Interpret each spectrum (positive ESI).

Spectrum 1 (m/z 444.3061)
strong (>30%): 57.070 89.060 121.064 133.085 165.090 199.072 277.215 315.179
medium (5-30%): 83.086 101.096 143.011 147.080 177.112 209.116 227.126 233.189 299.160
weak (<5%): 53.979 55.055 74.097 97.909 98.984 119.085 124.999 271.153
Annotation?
Ion formula probably C22H42N3O6+. This spectrum alone may not be enough to confirm it. Estimated probability 0.57. Eluted at 1235 s.
Fragment ions: 57.070 C4H9+ | 83.086 C6H11+ | 101.096 C6H13O+ | 121.064 C8H9O+ | 147.080 C10H11O+ | 165.090 C10H13O2+ | 199.072 C8H11N2O4+ | 233.189 C16H25O+ | 277.215 C18H29O2+ | 299.160 C14H23N2O5+ | 315.179 C16H27O6+

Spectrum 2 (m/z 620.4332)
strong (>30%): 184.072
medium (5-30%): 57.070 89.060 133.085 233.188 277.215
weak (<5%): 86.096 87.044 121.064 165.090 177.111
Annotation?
Fragments with one fitting formula: 89.060 C4H9O2+, 57.070 C4H9+. Commonly read as 89.060 (polyethylene glycol unit), though other structures fit. Eluted at 1242 s.

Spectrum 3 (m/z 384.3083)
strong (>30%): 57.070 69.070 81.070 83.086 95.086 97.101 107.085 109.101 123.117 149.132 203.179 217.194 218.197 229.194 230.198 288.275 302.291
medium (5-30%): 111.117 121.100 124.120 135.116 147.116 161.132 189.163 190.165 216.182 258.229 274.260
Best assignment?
Ion formula probably C22H42NO4+. A better scan would help confirm this. Estimated probability 0.80. Eluted at 1237 s.
Fragment ions: 57.070 C4H9+ | 69.070 C5H9+ | 81.070 C6H9+ | 83.086 C6H11+ | 95.086 C7H11+ | 97.101 C7H13+ | 107.085 C8H11+ | 109.101 C8H13+ | 111.117 C8H15+ | 121.100 C9H13+ | 123.117 C9H15+ | 135.116 C10H15+ | 147.116 C11H15+ | 149.132 C11H17+ | 161.132 C12H17+ | 189.163 C14H21+ | 203.179 C15H23+

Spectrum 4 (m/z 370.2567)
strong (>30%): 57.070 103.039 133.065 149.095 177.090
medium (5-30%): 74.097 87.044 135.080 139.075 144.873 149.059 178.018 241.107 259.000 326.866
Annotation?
Ion C20H36NO5+, likely [M+NH4]+ of C20H32O5; structure open. Estimated probability 0.82. Eluted at 1239 s.
Chance of each structure for C20H32O5 [M+NH4]+: CC(C)(C)CC(C)(C)c1ccc(OCCOCCOCC(=O)O)cc1 (in silico) (13%) | CCCCCC(C)(C)c1ccc(OCCOCCOCC(=O)O)cc1 (10%) | 2-[2-[2-(4-octylphenoxy)ethoxy]ethoxy]acetic acid, CCCCCCCCc1ccc(OCCOCCOCC(=O)O)cc1 (3%) | none of these (74%)
Fragment ions: 57.070 C4H9+ | 87.044 C4H7O2+ | 103.039 C4H7O3+ | 133.065 C9H9O+ | 135.080 C9H11O+ | 139.075 C8H11O2+ | 149.059 C9H9O2+ | 149.095 C10H13O+ | 177.090 C11H13O2+ | 241.107 C12H17O5+

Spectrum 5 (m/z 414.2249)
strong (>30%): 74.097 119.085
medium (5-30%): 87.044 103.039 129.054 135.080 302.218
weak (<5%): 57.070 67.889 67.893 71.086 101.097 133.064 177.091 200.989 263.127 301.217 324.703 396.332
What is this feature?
Formula candidates: C24H32NO5+ (79% of fragment height); C17H37NO8P+ (82% of fragment height). If C24H32NO5+: peaks explained: 135.080 C9H11O+, 133.064 C9H9O+, 129.054 C6H9O3+, 119.085 C9H11+, 103.039 C4H7O3+, 87.044 C4H7O2+, 74.097 C4H12N+, 57.070 C4H9+. Eluted at 1245 s.

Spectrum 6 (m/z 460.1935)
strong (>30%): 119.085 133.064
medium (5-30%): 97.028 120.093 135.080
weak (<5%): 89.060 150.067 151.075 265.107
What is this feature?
Fragments with one fitting formula: 119.085 C9H11+, 97.028 C5H5O2+. Eluted at 1245 s.

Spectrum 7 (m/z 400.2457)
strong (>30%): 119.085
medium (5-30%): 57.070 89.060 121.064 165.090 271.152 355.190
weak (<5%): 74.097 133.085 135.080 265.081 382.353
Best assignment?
Ion formula probably C24H34NO4+. Estimated probability 0.53. Eluted at 1248 s.
Fragment ions: 57.070 C4H9+ | 119.085 C9H11+ | 121.064 C8H9O+ | 135.080 C9H11O+ | 165.090 C10H13O2+ | 355.190 C22H27O4+ loss of C2H7N

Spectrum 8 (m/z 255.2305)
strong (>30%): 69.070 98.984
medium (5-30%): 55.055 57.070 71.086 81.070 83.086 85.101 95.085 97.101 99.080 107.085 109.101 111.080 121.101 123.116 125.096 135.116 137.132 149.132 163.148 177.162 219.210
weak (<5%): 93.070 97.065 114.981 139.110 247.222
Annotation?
The ion is C16H31O2+. Estimated probability 1.00. Eluted at 1247 s.
Fragment ions: 55.055 C4H7+ | 57.070 C4H9+ | 69.070 C5H9+ | 71.086 C5H11+ | 81.070 C6H9+ | 83.086 C6H11+ | 85.101 C6H13+ | 93.070 C7H9+ | 95.085 C7H11+ | 97.065 C6H9O+ | 97.101 C7H13+ | 99.080 C6H11O+ | 107.085 C8H11+ | 109.101 C8H13+ | 111.080 C7H11O+ | 121.101 C9H13+ | 123.116 C9H15+ | 125.096 C8H13O+ | 135.116 C10H15+ | 137.132 C10H17+ | 177.162 C13H21+ loss of C3H10O2 | 219.210 C16H27+ loss of 2 H2O

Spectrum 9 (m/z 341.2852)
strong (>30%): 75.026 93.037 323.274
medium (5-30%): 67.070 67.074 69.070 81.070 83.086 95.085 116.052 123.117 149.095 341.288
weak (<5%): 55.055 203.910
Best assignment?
Losses from the precursor: H2O to 323.274. Fragments with one fitting formula: 123.117 C9H15+, 95.085 C7H11+, 83.086 C6H11+, 81.070 C6H9+, 69.070 C5H9+. Formula candidates: C21H41OS+ (76% of fragment height). Eluted at 1253 s.

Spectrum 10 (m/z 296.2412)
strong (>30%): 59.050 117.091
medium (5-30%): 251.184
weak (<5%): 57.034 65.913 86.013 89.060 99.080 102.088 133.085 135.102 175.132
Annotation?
Ion C14H34NO5+, likely [M+NH4]+ of C14H30O5; structure open. Estimated probability 0.71. Eluted at 1254 s.
Chance of each structure for C14H30O5 [M+NH4]+: CCOCC(C)OCC(C)OCC(C)OCC(C)O (27%) | 2-[2-[2-(2-ethoxypropoxy)propoxy]propoxy]propan-1-ol, CCOC(C)COC(C)COC(C)COC(C)CO (8%) | CCOCCCOCCCOCCCOCCCO (in silico) (3%) | none of these (62%)
Fragment ions: 59.050 C3H7O+ | 117.091 C6H13O2+ | 251.184 C12H27O5+ loss of C2H7N

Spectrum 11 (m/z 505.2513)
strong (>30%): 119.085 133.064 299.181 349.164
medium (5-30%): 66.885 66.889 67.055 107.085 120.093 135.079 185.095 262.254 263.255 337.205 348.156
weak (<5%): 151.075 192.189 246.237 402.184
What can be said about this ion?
Fragments with one fitting formula: 119.085 C9H11+, 107.085 C8H11+, 67.055 C5H7+. Eluted at 1244 s.

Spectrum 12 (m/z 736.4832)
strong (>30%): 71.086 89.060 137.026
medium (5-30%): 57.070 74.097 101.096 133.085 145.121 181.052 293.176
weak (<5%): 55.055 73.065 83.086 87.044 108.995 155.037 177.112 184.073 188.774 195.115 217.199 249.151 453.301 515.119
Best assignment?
Tentatively the lipid PE 34:3 (C39H72NO8P, [M+Na]+). Another ion of the same compound would help confirm this. Estimated probability 0.66. Eluted at 1251 s.
Fragment ions: 55.055 C4H7+ | 57.070 C4H9+ | 71.086 C5H11+ | 74.097 C4H12N+ | 101.096 C6H13O+ | 145.121 C8H17O2+ | 181.052 C12H7NO+• | 293.176 C20H23NO+•

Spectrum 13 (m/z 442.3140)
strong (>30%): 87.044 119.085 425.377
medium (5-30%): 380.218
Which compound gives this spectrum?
Ion formula probably C24H44NO6+. Estimated probability 0.81. Eluted at 1238 s.
Fragment ions: 87.044 C4H7O2+ | 119.085 C9H11+

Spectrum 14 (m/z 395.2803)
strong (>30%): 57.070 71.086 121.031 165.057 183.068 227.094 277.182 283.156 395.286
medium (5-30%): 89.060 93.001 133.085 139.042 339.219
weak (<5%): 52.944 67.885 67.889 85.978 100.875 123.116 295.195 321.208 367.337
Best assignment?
Losses from the precursor: C4H8 to 339.219. Fragments with one fitting formula: 89.060 C4H9O2+, 71.086 C5H11+, 57.070 C4H9+. Commonly read as 89.060 (polyethylene glycol unit), though other structures fit. Formula candidates: C20H43O5S+ (92% of fragment height). Eluted at 1238 s.

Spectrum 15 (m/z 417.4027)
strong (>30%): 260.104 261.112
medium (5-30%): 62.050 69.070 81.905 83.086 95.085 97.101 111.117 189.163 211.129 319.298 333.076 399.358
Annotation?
Fragments with one fitting formula: 111.117 C8H15+, 97.101 C7H13+, 95.085 C7H11+, 83.086 C6H11+, 69.070 C5H9+. Eluted at 1249 s.

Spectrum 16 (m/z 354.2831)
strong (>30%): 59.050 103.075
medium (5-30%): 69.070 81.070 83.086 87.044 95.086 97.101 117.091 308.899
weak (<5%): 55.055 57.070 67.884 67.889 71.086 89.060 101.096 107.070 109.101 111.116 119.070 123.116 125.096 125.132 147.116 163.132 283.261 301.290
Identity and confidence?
Ion C17H40NO6+, likely [M+NH4]+ of C17H36O6; structure open. Estimated probability 0.83. Eluted at 1253 s.
Chance of each structure for C17H36O6 [M+NH4]+: CCCCOCCOCCOCOCCOCCOCCCC (34%) | CC(C)COCCOCCOCOCCOCCOCC(C)C (5%) | none of these (61%)
Fragment ions: 57.070 C4H9+ | 59.050 C3H7O+ | 69.070 C5H9+ | 81.070 C6H9+ | 83.086 C6H11+ | 87.044 C4H7O2+ | 95.086 C7H11+ | 97.101 C7H13+ | 103.075 C5H11O2+ | 111.116 C8H15+ | 117.091 C6H13O2+

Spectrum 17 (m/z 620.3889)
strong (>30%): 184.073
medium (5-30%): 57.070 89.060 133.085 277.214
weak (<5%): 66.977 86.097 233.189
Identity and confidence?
Ion formula probably C31H59NO9P+. Likely class: Glycerophospholipids. Estimated probability 0.89. Eluted at 1256 s.
Fragment ions: 57.070 C4H9+ | 86.097 C5H12N+ | 184.073 C5H15NO4P+ | 233.189 C16H25O+ | 277.214 C18H29O2+

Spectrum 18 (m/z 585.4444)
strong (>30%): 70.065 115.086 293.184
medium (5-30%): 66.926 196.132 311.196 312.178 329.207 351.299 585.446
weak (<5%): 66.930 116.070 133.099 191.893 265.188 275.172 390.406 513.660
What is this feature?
Fragments with one fitting formula: 115.086 C5H11N2O+, 70.065 C4H8N+. Commonly read as 70.065 (proline immonium), though other structures fit. Formula candidates: C32H61N2O7+ (78% of fragment height). Eluted at 1236 s.

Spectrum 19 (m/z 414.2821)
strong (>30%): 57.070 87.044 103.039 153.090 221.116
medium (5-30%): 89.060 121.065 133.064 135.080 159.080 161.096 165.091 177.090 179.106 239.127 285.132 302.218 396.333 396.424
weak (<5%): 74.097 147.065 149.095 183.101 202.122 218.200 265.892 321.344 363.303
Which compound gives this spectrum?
Ion C22H40NO6+, likely [M+NH4]+ of C22H36O6; structure open. Estimated probability 0.89. Eluted at 1237 s.
Fragment ions: 57.070 C4H9+ | 87.044 C4H7O2+ | 103.039 C4H7O3+ | 121.065 C8H9O+ | 133.064 C9H9O+ | 135.080 C9H11O+ | 147.065 C6H11O4+ | 149.095 C10H13O+ | 153.090 C9H13O2+ | 159.080 C11H11O+ | 161.096 C11H13O+ | 165.091 C10H13O2+ | 177.090 C11H13O2+ | 179.106 C11H15O2+ | 183.101 C10H15O3+ | 202.122 C13H16NO+ | 221.116 C13H17O3+ | 239.127 C13H19O4+ | 285.132 C14H21O6+

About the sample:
Organism: Postechiella marina
Acquired on: Q Exactive Plus
Preparation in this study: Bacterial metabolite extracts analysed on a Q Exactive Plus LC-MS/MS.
Setting: Wadden Sea isolate
Material: bacterial metabolite extract
Project: microbeMASST submission MPI Bremen
